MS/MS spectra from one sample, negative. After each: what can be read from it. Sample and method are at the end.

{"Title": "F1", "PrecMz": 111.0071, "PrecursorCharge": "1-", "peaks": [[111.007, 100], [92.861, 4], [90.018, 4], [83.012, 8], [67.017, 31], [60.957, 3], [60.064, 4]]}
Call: Losses from the precursor: CO to 83.012, CO2 to 67.017. RT 10.5 min. Energy setting: 35.

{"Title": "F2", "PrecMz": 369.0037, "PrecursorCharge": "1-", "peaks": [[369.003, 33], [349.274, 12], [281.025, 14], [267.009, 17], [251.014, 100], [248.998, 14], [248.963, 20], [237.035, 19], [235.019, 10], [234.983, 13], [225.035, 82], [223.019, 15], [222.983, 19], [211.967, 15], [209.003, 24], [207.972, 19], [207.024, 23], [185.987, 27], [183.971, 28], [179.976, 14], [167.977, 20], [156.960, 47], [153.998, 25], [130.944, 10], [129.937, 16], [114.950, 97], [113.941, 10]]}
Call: Reads as inorganic or metal-containing ion. This scan alone may not settle the call. Estimated probability 0.78. RT 10.6 min. Energy setting: 35.

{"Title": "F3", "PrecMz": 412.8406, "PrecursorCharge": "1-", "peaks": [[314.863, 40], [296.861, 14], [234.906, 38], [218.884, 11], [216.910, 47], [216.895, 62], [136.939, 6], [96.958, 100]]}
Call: Reads as inorganic or metal-containing ion. Estimated probability 0.80. RT 10.6 min. Energy setting: 35.

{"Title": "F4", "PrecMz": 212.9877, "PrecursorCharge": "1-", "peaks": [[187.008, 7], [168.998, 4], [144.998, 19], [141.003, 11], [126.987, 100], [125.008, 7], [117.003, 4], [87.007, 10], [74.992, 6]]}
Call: Losses from the precursor: C3H2O3 to 126.987. RT 10.7 min. Energy setting: 35.

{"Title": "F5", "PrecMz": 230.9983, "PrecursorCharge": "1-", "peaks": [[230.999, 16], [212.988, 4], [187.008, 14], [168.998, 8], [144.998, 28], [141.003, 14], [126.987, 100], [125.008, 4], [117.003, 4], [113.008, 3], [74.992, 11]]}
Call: Losses from the precursor: CO2 to 187.008, C3H2O3 to 144.998. RT 10.7 min. Energy setting: 35.

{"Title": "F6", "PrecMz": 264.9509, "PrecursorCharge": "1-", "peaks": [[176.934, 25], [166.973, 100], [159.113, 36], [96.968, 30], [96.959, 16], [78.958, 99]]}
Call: Composition C3H7O10P2-; not identified further. Some main peaks are unassigned, so the spectrum may be mixed. RT 11.5 min. Energy setting: 40.

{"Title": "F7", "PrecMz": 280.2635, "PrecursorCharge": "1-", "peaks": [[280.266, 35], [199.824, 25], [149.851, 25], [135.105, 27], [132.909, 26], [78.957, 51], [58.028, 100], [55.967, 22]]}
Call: Best ion formula, uncertain: C18H34NO-. Some main peaks are unassigned, so the spectrum may be mixed. RT 12.5 min. Energy setting: 40.

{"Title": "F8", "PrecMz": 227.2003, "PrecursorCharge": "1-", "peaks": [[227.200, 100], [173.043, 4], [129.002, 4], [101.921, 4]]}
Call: Best ion formula, uncertain: C14H27O2-. RT 14.6 min. Energy setting: 35.

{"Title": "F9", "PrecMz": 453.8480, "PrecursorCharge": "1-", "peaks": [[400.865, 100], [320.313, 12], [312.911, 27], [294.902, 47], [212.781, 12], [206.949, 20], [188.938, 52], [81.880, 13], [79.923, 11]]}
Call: Reads as inorganic or metal-containing ion. Estimated probability 0.80. RT 16.4 min. Energy setting: 35.

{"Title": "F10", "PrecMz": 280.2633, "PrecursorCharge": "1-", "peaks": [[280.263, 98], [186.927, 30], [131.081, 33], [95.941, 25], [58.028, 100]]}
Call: Best ion formula, uncertain: C18H34NO-. Some main peaks are unassigned, so the spectrum may be mixed. RT 16.4 min. Energy setting: 35.

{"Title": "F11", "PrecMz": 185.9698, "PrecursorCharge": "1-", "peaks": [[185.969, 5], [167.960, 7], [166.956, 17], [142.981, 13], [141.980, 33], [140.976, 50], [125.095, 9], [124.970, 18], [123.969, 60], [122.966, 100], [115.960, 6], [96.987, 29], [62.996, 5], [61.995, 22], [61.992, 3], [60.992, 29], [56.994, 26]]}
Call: Reads as inorganic or metal-containing ion. Estimated probability 0.80. RT 16.5 min. Energy setting: 35.

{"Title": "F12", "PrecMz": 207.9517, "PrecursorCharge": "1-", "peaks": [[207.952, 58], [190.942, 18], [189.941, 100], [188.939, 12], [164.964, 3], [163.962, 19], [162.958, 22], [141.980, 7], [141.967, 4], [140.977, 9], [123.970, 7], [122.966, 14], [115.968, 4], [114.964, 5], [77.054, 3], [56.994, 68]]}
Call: Reads as inorganic or metal-containing ion. Estimated probability 0.80. RT 16.6 min. Energy setting: 35.

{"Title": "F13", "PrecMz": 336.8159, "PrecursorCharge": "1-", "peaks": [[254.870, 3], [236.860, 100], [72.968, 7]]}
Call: Reads as inorganic or metal-containing ion. Estimated probability 0.80. RT 17.1 min. Energy setting: 35.

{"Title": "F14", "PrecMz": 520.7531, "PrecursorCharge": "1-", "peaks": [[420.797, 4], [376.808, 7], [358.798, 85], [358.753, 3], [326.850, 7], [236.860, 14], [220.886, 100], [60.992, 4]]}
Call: Reads as inorganic or metal-containing ion. Estimated probability 0.80. RT 17.3 min. Energy setting: 35.

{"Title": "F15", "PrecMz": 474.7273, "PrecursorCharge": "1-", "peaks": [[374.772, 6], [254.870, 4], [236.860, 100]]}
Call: Reads as inorganic or metal-containing ion. This scan alone may not settle the call. Estimated probability 0.78. RT 17.3 min. Energy setting: 35.

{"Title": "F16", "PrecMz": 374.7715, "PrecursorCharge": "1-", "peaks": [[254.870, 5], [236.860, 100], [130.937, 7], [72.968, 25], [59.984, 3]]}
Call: Reads as inorganic or metal-containing ion. Estimated probability 0.80. RT 17.3 min. Energy setting: 35.

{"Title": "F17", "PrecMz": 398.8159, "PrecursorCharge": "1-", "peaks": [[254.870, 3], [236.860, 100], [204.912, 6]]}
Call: Reads as inorganic or metal-containing ion. Estimated probability 0.80. RT 17.3 min. Energy setting: 35.

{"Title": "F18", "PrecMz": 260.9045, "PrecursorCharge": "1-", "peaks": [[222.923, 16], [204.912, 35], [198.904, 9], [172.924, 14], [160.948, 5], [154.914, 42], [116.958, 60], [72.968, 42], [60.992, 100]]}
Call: Reads as inorganic or metal-containing ion. Estimated probability 0.80. RT 17.4 min. Energy setting: 35.

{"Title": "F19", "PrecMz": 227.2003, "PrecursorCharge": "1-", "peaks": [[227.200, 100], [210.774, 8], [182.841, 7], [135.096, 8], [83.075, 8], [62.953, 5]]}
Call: Best ion formula, uncertain: C14H27O2-. RT 17.8 min. Energy setting: 35.

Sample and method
Source: Mus musculus
MS platform: Thermo Q Exactive Orbitrap
Time: embryonic day 18
Health: normal pregnancy (euglycemic)
Genotype: wild type dam
Treatment: 13C-glucose infusion of dam for 3 hours
Material: maternal serum
Run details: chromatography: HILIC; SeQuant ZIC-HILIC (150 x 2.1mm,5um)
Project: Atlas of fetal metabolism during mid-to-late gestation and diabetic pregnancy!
